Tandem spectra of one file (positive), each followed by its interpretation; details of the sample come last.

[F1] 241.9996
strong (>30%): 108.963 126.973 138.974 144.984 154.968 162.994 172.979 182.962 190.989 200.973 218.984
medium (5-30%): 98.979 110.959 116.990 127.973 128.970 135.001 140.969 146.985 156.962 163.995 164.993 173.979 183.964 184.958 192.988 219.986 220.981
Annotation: Reads as inorganic or metal-containing ion. It comes off at 13 s.

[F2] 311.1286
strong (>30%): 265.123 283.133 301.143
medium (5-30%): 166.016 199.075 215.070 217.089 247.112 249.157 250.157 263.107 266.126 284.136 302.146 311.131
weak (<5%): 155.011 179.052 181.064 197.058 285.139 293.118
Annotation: Tentative composition C19H19O4+. It comes off at 117 s.

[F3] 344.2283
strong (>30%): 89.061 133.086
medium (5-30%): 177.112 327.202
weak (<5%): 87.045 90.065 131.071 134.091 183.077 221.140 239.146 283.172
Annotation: Ion formula C14H34NO8+; adduct and structure open. Another ion of the same compound would help confirm this. It comes off at 170 s.

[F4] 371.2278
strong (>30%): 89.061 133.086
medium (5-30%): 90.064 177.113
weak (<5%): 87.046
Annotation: Ion formula C16H35O9+; adduct and structure open. Another ion of the same compound would help confirm this. It comes off at 179 s.

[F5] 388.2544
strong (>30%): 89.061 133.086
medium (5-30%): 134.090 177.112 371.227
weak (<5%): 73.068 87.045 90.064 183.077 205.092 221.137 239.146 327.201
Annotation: [M+NH4]+ of C16H34O9, probably Octaethylene glycol, OCCOCCOCCOCCOCCOCCOCCOCCO. Class: Organooxygen compounds. A better scan would help confirm this. It comes off at 180 s.
Assigned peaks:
371.227 = C16H35O9+ (loss of NH3)
177.112 = C8H17O4+ (piece *CCOCCOCCOCCO)
133.086 = C6H13O3+ (piece *CCOCCOCCO)
89.061 = C4H9O2+ (piece *CCOCCO)
Candidates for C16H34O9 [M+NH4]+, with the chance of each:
Octaethylene glycol, OCCOCCOCCOCCOCCOCCOCCOCCO, p=0.82
other, p=0.18

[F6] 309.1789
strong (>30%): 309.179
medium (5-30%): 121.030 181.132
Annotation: Ion formula C14H26N2NaO4+; adduct and structure open. Another ion of the same compound would help confirm this. It comes off at 184 s.

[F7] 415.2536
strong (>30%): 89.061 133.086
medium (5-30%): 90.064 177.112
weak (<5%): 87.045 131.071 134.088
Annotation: Tentative composition C18H39O10+. Another ion of the same compound would help confirm this. It comes off at 187 s.
Assigned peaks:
177.112 = C8H17O4+
133.086 = C6H13O3+
89.061 = C4H9O2+

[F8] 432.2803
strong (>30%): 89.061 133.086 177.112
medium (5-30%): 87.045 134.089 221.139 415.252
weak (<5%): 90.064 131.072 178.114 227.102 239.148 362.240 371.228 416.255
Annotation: [M+NH4]+ of C18H38O10, probably Nonaethylene glycol, OCCOCCOCCOCCOCCOCCOCCOCCOCCO. Class: Organooxygen compounds. It comes off at 188 s.
Assigned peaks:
415.252 = C18H39O10+ (loss of NH3)
177.112 = C8H17O4+ (piece *CCOCCOCCOCCO)
133.086 = C6H13O3+ (piece *CCOCCOCCO)
89.061 = C4H9O2+ (piece *CCOCCO)
Candidates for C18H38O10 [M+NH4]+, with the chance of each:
Nonaethylene glycol, OCCOCCOCCOCCOCCOCCOCCOCCOCCO, p=0.87
other, p=0.13

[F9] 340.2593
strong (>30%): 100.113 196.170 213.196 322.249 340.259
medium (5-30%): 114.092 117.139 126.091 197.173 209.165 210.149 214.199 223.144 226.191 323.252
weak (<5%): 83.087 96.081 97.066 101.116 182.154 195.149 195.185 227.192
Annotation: Ion C18H34N3O3+, likely [M+H]+ of C18H33N3O3; structure open. It comes off at 188 s.
Assigned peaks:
340.259 = C18H34N3O3+ precursor
322.249 = C18H32N3O2+ (loss of H2O)
226.191 = C12H24N3O+ (loss of C6H10O2)
223.144 = C12H19N2O2+ (loss of C6H15NO)
213.196 = C12H25N2O+ (loss of C6H9NO2)
210.149 = C12H20NO2+ (loss of C6H14N2O)
209.165 = C12H21N2O+ (loss of C6H13NO2)
196.170 = C12H22NO+ (loss of C6H12N2O2)
195.185 = C12H23N2+ (loss of C6H11NO3)
126.091 = C7H12NO+
117.139 = C6H17N2+
114.092 = C6H12NO+
100.113 = C6H14N+
Candidates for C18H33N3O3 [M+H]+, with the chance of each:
O=C1CCCCCNC(=O)CCCCC(=O)NCCCCCCN1 (in silico), p=0.17
O=C1CCCCCNC(=O)CCCCCNC(=O)CCCCCN1, p=0.12
other, p=0.71

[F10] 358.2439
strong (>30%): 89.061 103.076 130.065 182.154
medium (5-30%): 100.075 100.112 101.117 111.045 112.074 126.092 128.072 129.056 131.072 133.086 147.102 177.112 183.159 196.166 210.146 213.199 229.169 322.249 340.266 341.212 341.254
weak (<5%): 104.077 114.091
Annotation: Ion formula C15H36NO8+; adduct and structure open. A better scan would help confirm this. It comes off at 190 s.
Assigned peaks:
182.154 = C11H20NO+ (loss of C4H16O7)
177.112 = C8H17O4+ (loss of C7H19NO4)
147.102 = C7H15O3+
133.086 = C6H13O3+
111.045 = C6H7O2+
103.076 = C5H11O2+

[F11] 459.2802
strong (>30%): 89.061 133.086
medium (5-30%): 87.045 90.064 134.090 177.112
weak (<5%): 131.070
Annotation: Ion formula C20H43O11+; adduct and structure open. Another ion of the same compound would help confirm this. It comes off at 194 s.
Assigned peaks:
177.112 = C8H17O4+
133.086 = C6H13O3+

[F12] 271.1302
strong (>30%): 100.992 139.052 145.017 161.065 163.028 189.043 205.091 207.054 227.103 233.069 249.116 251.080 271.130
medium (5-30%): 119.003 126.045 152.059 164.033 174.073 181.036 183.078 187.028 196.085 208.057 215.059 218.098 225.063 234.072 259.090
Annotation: Reads as calcium adduct ion (CaC9H24N2O3Na+). It comes off at 201 s.

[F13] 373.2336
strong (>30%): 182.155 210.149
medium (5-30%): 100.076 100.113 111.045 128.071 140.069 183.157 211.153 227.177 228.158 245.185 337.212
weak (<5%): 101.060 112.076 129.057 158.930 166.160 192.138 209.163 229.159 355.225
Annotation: [M+H]+ of C18H32N2O6, probably O=C(O)CCCCC(=O)NCCCCCCNC(=O)CCCCC(=O)O. It comes off at 202 s.
Assigned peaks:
337.212 = C18H29N2O4+ (loss of 2 H2O)
245.185 = C12H25N2O3+ (piece *NCCCCCCNC(=O)CCCCC(=O)O)
210.149 = C12H20NO2+ (loss of C6H13NO4)
182.155 = C11H20NO+ (loss of C7H13NO5)
128.071 = C6H10NO2+
100.076 = C5H10NO+
Candidates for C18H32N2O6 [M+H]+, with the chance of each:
O=C(O)CCCCC(=O)NCCCCCCNC(=O)CCCCC(=O)O, p=0.78
other, p=0.22

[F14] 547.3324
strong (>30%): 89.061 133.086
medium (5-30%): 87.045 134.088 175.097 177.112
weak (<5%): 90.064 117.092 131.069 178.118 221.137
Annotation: Tentative composition C24H51O13+. Another ion of the same compound would help confirm this. It comes off at 207 s.
Assigned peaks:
177.112 = C8H17O4+
175.097 = C8H15O4+
133.086 = C6H13O3+

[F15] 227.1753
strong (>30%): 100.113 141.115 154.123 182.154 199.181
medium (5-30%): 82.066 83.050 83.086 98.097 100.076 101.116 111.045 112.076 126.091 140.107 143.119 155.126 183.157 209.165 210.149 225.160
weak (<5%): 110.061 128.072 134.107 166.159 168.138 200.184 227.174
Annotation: Tentatively 1,8-diazacyclotetradecane-2,7-dione, O=C1CCCCC(=O)NCCCCCCN1 (C12H22N2O2, [M+H]+). It comes off at 213 s.
Assigned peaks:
227.174 = C12H23N2O2+ precursor
210.149 = C12H20NO2+ (loss of NH3)
209.165 = C12H21N2O+ (loss of H2O)
199.181 = C11H23N2O+ (loss of CO)
182.154 = C11H20NO+ (loss of CH3NO)
166.159 = C11H20N+ (loss of CH3NO2)
154.123 = C9H16NO+ (loss of C3H7NO)
140.107 = C8H14NO+ (loss of C4H9NO)
126.091 = C7H12NO+ (loss of C5H11NO)
112.076 = C6H10NO+ (loss of C6H13NO)
111.045 = C6H7O2+ (loss of C6H16N2)
110.061 = C6H8NO+ (loss of C6H15NO)
100.113 = C6H14N+ (loss of C6H9NO2)
100.076 = C5H10NO+ (loss of C7H13NO)
83.086 = C6H11+ (loss of C6H12N2O2)
Candidates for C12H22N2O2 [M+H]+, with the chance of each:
1,8-diazacyclotetradecane-2,7-dione, O=C1CCCCC(=O)NCCCCCCN1, p=0.58
other, p=0.42

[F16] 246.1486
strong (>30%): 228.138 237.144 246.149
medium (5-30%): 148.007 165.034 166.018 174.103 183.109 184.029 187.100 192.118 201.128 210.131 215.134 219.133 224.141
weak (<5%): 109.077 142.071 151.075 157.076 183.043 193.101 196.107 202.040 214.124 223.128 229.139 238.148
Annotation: Neutral losses: H2O to 228.138, CH3NO to 201.128. No confident formula. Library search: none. It comes off at 213 s.

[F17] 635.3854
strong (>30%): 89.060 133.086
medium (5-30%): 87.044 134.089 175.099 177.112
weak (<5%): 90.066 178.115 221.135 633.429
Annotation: Tentatively HO-PEG14-OH, OCCOCCOCCOCCOCCOCCOCCOCCOCCOCCOCCOCCOCCOCCO (C28H58O15, [M+H]+). Another ion of the same compound would help confirm this. It comes off at 216 s.
Assigned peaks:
177.112 = C8H17O4+
133.086 = C6H13O3+
89.060 = C4H9O2+
87.044 = C4H7O2+

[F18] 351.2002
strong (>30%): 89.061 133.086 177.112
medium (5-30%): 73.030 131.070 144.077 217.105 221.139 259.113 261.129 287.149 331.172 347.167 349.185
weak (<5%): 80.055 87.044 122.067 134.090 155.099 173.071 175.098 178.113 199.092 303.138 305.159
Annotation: Low-mass fragments fit 144.077 C5H10N3O2+, 133.086 C6H13O3+, 131.070 C6H11O3+. No confident formula. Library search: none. It comes off at 219 s.

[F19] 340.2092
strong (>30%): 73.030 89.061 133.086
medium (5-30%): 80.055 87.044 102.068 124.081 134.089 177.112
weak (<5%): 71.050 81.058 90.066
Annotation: Low-mass fragments fit 133.086 C6H13O3+, 87.044 C4H7O2+. No confident formula. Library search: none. It comes off at 219 s.

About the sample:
Source given for the study: Marine Sediment
Acquired on: impact
Study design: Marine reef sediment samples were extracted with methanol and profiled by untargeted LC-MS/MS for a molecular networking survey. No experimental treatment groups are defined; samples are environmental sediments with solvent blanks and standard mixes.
Extract: 50% methanol
Method: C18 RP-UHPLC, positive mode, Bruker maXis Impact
Material: marine reef sediment
Project: SEED Sediment Samples Dec 2018
Tags: Marine Sediment, Reef, Soil
MassIVE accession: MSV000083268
